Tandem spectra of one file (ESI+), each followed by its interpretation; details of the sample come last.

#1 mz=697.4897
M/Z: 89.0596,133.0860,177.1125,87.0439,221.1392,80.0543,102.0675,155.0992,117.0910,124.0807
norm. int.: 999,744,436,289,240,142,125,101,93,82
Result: By mass alone: 133.0860 C6H13O3+, 117.0910 C6H13O2+, 89.0596 C4H9O2+, 87.0439 C4H7O2+. Possible markers: 133.0860 (polyethylene glycol unit), 89.0596 (polyethylene glycol unit). No confident formula. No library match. Observed at 598 s.

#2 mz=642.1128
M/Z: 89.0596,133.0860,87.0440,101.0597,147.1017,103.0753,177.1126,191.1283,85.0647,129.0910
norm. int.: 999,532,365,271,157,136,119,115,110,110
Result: By mass alone: 147.1017 C7H15O3+, 133.0860 C6H13O3+, 129.0910 C7H13O2+, 103.0753 C5H11O2+, 101.0597 C5H9O2+, 89.0596 C4H9O2+, 87.0440 C4H7O2+, 85.0647 C5H9O+. Possible markers: 133.0860 (polyethylene glycol unit), 89.0596 (polyethylene glycol unit). Candidate ion formulas, none certain: C20H29NNaO21+, score 0.14. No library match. Observed at 568 s.

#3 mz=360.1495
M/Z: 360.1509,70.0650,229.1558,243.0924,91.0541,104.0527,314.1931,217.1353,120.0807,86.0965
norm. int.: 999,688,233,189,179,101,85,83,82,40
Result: By mass alone: 120.0807 C8H10N+, 91.0541 C7H7+, 86.0965 C5H12N+, 70.0650 C4H8N+. Possible markers: 91.0541 (benzyl or tropylium), 70.0650 (proline immonium). No confident formula. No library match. Observed at 573 s.

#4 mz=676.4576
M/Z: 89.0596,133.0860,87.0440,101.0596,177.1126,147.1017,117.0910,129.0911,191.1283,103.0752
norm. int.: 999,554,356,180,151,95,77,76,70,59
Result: By mass alone: 147.1017 C7H15O3+, 133.0860 C6H13O3+, 129.0911 C7H13O2+, 117.0910 C6H13O2+, 103.0752 C5H11O2+, 101.0596 C5H9O2+, 89.0596 C4H9O2+, 87.0440 C4H7O2+. Possible markers: 133.0860 (polyethylene glycol unit), 89.0596 (polyethylene glycol unit). No confident formula. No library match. Observed at 557 s.

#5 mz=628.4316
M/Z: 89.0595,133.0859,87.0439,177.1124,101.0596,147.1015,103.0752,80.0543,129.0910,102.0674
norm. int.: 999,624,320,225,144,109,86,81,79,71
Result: By mass alone: 147.1015 C7H15O3+, 133.0859 C6H13O3+, 129.0910 C7H13O2+, 103.0752 C5H11O2+, 101.0596 C5H9O2+, 89.0595 C4H9O2+, 87.0439 C4H7O2+. Possible markers: 133.0859 (polyethylene glycol unit), 89.0595 (polyethylene glycol unit). No confident formula. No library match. Observed at 579 s.

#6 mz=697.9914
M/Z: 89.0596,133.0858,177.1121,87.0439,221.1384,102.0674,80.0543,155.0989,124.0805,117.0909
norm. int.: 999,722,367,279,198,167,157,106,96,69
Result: By mass alone: 133.0858 C6H13O3+, 117.0909 C6H13O2+, 89.0596 C4H9O2+, 87.0439 C4H7O2+. Possible markers: 133.0858 (polyethylene glycol unit), 89.0596 (polyethylene glycol unit). No confident formula. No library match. Observed at 598 s.

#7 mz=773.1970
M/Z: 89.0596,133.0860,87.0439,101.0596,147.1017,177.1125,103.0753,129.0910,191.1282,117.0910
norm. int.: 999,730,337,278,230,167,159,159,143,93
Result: By mass alone: 147.1017 C7H15O3+, 133.0860 C6H13O3+, 129.0910 C7H13O2+, 117.0910 C6H13O2+, 103.0753 C5H11O2+, 101.0596 C5H9O2+, 89.0596 C4H9O2+, 87.0439 C4H7O2+. Possible markers: 133.0860 (polyethylene glycol unit), 89.0596 (polyethylene glycol unit). No confident formula. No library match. Observed at 584 s.

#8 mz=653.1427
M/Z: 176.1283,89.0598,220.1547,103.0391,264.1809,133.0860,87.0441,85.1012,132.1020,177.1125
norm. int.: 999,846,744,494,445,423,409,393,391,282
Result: By mass alone: 133.0860 C6H13O3+, 132.1020 C6H14NO2+, 103.0391 C4H7O3+, 89.0598 C4H9O2+, 87.0441 C4H7O2+, 85.1012 C6H13+. Possible markers: 133.0860 (polyethylene glycol unit), 89.0598 (polyethylene glycol unit). No confident formula. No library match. Observed at 586 s.

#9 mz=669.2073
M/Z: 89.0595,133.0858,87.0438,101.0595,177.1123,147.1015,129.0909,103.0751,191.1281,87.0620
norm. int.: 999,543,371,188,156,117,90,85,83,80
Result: By mass alone: 147.1015 C7H15O3+, 133.0858 C6H13O3+, 129.0909 C7H13O2+, 103.0751 C5H11O2+, 101.0595 C5H9O2+, 89.0595 C4H9O2+, 87.0438 C4H7O2+. Possible markers: 133.0858 (polyethylene glycol unit), 89.0595 (polyethylene glycol unit). Candidate ion formulas, none certain: C23H41O22+, score 0.15. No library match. Observed at 565 s.

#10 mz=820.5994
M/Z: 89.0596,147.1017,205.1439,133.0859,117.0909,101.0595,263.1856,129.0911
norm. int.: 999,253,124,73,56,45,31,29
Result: C40H86NO15+; most likely C40H82O15 as [M+NH4]+. No structure assigned. Estimated probability 0.87. Observed at 576 s.
Assigned peaks: 89.0596 C4H9O2+ | 101.0595 C5H9O2+ | 117.0909 C6H13O2+ | 133.0859 C6H13O3+ | 147.1017 C7H15O3+ | 205.1439 C10H21O4+
Candidates for C40H82O15 [M+NH4]+, with the chance of each: 0.09 CC(CO)OCC(C)OCC(C)OCC(C)OCC(C)OCC(C)OCC(C)OCC(C)OCC(C)OCC(C)OCC(C)OCC(C)OCCOCCO (in silico) | 0.03 CC(O)COC(C)COC(C)COC(C)COC(C)COC(C)COC(C)COC(C)COC(C)COC(C)COC(C)COC(C)COCCOCCO (in silico) | 0.88 none of these

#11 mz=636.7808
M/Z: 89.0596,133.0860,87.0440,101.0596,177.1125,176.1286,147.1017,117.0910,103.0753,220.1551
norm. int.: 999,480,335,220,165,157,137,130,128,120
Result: By mass alone: 147.1017 C7H15O3+, 133.0860 C6H13O3+, 117.0910 C6H13O2+, 103.0753 C5H11O2+, 101.0596 C5H9O2+, 89.0596 C4H9O2+, 87.0440 C4H7O2+. Possible markers: 133.0860 (polyethylene glycol unit), 89.0596 (polyethylene glycol unit). No confident formula. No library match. Observed at 596 s.

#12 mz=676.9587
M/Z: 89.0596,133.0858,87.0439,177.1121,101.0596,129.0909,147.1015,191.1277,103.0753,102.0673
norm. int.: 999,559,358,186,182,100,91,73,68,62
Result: By mass alone: 147.1015 C7H15O3+, 133.0858 C6H13O3+, 129.0909 C7H13O2+, 103.0753 C5H11O2+, 101.0596 C5H9O2+, 89.0596 C4H9O2+, 87.0439 C4H7O2+. Possible markers: 133.0858 (polyethylene glycol unit), 89.0596 (polyethylene glycol unit). No confident formula. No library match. Observed at 557 s.

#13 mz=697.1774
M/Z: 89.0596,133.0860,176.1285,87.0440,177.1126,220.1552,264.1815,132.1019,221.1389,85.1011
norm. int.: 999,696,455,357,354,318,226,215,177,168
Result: By mass alone: 133.0860 C6H13O3+, 132.1019 C6H14NO2+, 89.0596 C4H9O2+, 87.0440 C4H7O2+, 85.1011 C6H13+. Possible markers: 133.0860 (polyethylene glycol unit), 89.0596 (polyethylene glycol unit). No confident formula. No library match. Observed at 600 s.

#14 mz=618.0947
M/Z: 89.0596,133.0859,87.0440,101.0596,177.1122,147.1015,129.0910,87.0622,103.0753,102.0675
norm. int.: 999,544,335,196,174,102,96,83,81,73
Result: Candidate ion formulas, none certain: C23H24NO19+, score 0.78. Assuming C23H24NO19+: peaks explained: 147.1015 C7H15O3+, 133.0859 C6H13O3+, 129.0910 C7H13O2+, 103.0753 C5H11O2+, 101.0596 C5H9O2+, 89.0596 C4H9O2+, 87.0440 C4H7O2+. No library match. Observed at 555 s.

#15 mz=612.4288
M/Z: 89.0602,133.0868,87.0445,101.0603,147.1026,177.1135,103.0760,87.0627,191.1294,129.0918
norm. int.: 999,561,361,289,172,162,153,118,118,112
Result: By mass alone: 103.0760 C5H11O2+, 101.0603 C5H9O2+, 89.0602 C4H9O2+, 87.0445 C4H7O2+. Possible markers: 89.0602 (polyethylene glycol unit). No confident formula. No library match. Observed at 573 s.

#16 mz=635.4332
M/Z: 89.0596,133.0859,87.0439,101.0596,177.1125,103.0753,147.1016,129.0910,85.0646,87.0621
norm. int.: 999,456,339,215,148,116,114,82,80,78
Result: By mass alone: 147.1016 C7H15O3+, 133.0859 C6H13O3+, 129.0910 C7H13O2+, 103.0753 C5H11O2+, 101.0596 C5H9O2+, 89.0596 C4H9O2+, 87.0439 C4H7O2+, 85.0646 C5H9O+. Possible markers: 133.0859 (polyethylene glycol unit), 89.0596 (polyethylene glycol unit). No confident formula. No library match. Observed at 579 s.

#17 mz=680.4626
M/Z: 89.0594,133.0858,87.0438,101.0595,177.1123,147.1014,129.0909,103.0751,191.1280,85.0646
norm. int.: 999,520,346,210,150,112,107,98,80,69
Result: By mass alone: 147.1014 C7H15O3+, 133.0858 C6H13O3+, 129.0909 C7H13O2+, 103.0751 C5H11O2+, 101.0595 C5H9O2+, 89.0594 C4H9O2+, 87.0438 C4H7O2+, 85.0646 C5H9O+. Possible markers: 133.0858 (polyethylene glycol unit), 89.0594 (polyethylene glycol unit). No confident formula. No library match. Observed at 564 s.

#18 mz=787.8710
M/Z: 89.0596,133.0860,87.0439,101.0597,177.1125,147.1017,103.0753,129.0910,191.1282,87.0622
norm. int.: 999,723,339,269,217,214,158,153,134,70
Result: By mass alone: 147.1017 C7H15O3+, 133.0860 C6H13O3+, 129.0910 C7H13O2+, 103.0753 C5H11O2+, 101.0597 C5H9O2+, 89.0596 C4H9O2+, 87.0439 C4H7O2+. Possible markers: 133.0860 (polyethylene glycol unit), 89.0596 (polyethylene glycol unit). No confident formula. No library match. Observed at 584 s.

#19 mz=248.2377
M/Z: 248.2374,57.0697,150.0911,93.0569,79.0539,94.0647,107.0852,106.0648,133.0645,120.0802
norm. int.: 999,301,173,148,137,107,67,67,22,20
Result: By mass alone: 120.0802 C8H10N+, 107.0852 C8H11+, 106.0648 C7H8N+, 94.0647 C6H8N+, 79.0539 C6H7+, 57.0697 C4H9+. No confident formula. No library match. Observed at 600 s.

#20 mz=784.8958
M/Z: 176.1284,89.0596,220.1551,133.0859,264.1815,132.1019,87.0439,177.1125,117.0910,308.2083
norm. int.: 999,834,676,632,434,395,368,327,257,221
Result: By mass alone: 133.0859 C6H13O3+, 132.1019 C6H14NO2+, 117.0910 C6H13O2+, 89.0596 C4H9O2+, 87.0439 C4H7O2+. Possible markers: 133.0859 (polyethylene glycol unit), 89.0596 (polyethylene glycol unit). No confident formula. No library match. Observed at 597 s.

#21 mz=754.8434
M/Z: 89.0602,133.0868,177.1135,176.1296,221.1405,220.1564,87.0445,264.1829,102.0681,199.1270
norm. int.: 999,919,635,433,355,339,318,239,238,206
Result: By mass alone: 89.0602 C4H9O2+, 87.0445 C4H7O2+. Possible markers: 89.0602 (polyethylene glycol unit). No confident formula. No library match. Observed at 598 s.

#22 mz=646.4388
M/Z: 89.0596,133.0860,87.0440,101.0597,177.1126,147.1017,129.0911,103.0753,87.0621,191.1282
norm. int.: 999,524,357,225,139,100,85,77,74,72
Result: C30H64NO13+; most likely C30H60O13 as [M+NH4]+. No structure assigned. A better scan would help confirm this. Estimated probability 0.85. Observed at 559 s.
Assigned peaks: 87.0440 C4H7O2+ | 89.0596 C4H9O2+ | 101.0597 C5H9O2+ | 103.0753 C5H11O2+ | 129.0911 C7H13O2+ | 133.0860 C6H13O3+ | 147.1017 C7H15O3+ | 177.1126 C8H17O4+ | 191.1282 C9H19O4+
Candidates for C30H60O13 [M+NH4]+, with the chance of each: 0.18 CCCCCCCCOCCOCCOCCOCCOCCOCCOCCOCCOCCOCCOCC(=O)O | 0.18 CCCCOCCOCCOCCOCCOCCOCCOCCOCCOCCOCCOCC(=O)OC(C)(C)C | 0.64 none of these

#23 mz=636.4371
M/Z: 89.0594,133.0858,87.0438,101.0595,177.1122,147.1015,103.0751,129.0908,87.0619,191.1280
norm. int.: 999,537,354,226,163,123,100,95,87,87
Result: By mass alone: 147.1015 C7H15O3+, 133.0858 C6H13O3+, 129.0908 C7H13O2+, 103.0751 C5H11O2+, 101.0595 C5H9O2+, 89.0594 C4H9O2+, 87.0438 C4H7O2+. Possible markers: 133.0858 (polyethylene glycol unit), 89.0594 (polyethylene glycol unit). No confident formula. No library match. Observed at 568 s.

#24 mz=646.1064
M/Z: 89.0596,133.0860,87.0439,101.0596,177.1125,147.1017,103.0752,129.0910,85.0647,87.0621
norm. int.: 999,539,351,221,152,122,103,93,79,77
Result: By mass alone: 147.1017 C7H15O3+, 133.0860 C6H13O3+, 129.0910 C7H13O2+, 103.0752 C5H11O2+, 101.0596 C5H9O2+, 89.0596 C4H9O2+, 87.0439 C4H7O2+, 85.0647 C5H9O+. Possible markers: 133.0860 (polyethylene glycol unit), 89.0596 (polyethylene glycol unit). Candidate ion formulas, none certain: C28H24NO17+, score 0.29. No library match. Observed at 559 s.

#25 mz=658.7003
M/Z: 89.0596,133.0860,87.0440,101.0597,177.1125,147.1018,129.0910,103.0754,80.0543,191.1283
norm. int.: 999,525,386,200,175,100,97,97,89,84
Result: By mass alone: 147.1018 C7H15O3+, 133.0860 C6H13O3+, 129.0910 C7H13O2+, 103.0754 C5H11O2+, 101.0597 C5H9O2+, 89.0596 C4H9O2+, 87.0440 C4H7O2+. Possible markers: 133.0860 (polyethylene glycol unit), 89.0596 (polyethylene glycol unit). No confident formula. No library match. Observed at 570 s.

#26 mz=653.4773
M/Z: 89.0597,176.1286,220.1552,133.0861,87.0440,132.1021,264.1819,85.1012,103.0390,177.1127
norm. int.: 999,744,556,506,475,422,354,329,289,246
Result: By mass alone: 133.0861 C6H13O3+, 132.1021 C6H14NO2+, 103.0390 C4H7O3+, 89.0597 C4H9O2+, 87.0440 C4H7O2+, 85.1012 C6H13+. Possible markers: 133.0861 (polyethylene glycol unit), 89.0597 (polyethylene glycol unit). No confident formula. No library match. Observed at 585 s.

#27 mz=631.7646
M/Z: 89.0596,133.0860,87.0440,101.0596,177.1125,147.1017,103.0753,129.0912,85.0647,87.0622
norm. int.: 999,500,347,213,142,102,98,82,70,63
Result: By mass alone: 147.1017 C7H15O3+, 133.0860 C6H13O3+, 129.0912 C7H13O2+, 103.0753 C5H11O2+, 101.0596 C5H9O2+, 89.0596 C4H9O2+, 87.0440 C4H7O2+, 85.0647 C5H9O+. Possible markers: 133.0860 (polyethylene glycol unit), 89.0596 (polyethylene glycol unit). No confident formula. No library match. Observed at 561 s.

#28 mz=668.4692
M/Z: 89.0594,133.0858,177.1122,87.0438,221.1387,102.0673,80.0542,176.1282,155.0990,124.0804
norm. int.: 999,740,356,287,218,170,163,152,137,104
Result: By mass alone: 133.0858 C6H13O3+, 89.0594 C4H9O2+, 87.0438 C4H7O2+. Possible markers: 133.0858 (polyethylene glycol unit), 89.0594 (polyethylene glycol unit). No confident formula. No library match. Observed at 586 s.

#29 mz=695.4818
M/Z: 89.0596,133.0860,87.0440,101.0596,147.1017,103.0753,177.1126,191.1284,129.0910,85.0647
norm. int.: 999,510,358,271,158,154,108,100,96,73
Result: By mass alone: 147.1017 C7H15O3+, 133.0860 C6H13O3+, 129.0910 C7H13O2+, 103.0753 C5H11O2+, 101.0596 C5H9O2+, 89.0596 C4H9O2+, 87.0440 C4H7O2+, 85.0647 C5H9O+. Possible markers: 133.0860 (polyethylene glycol unit), 89.0596 (polyethylene glycol unit). No confident formula. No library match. Observed at 582 s.

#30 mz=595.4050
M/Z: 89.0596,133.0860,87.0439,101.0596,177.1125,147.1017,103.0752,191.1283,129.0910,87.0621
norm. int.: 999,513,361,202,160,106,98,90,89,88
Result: Candidate ion formulas, none certain: C30H59O11+, score 0.61. Top candidate: [M+H]+ of C30H58O11. Assuming C30H59O11+: fragments: 191.1283 C9H19O4+, 177.1125 C8H17O4+, 147.1017 C7H15O3+, 133.0860 C6H13O3+, 129.0910 C7H13O2+, 103.0752 C5H11O2+, 101.0596 C5H9O2+, 89.0596 C4H9O2+, 87.0439 C4H7O2+. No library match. Observed at 565 s.

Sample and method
Organism: Escherichia coli
Mass spectrometer: Orbitrap ID-X
This injection: extract: XAD resin; medium: LB; method: Orbitrap ID-X LC-MS/MS
Data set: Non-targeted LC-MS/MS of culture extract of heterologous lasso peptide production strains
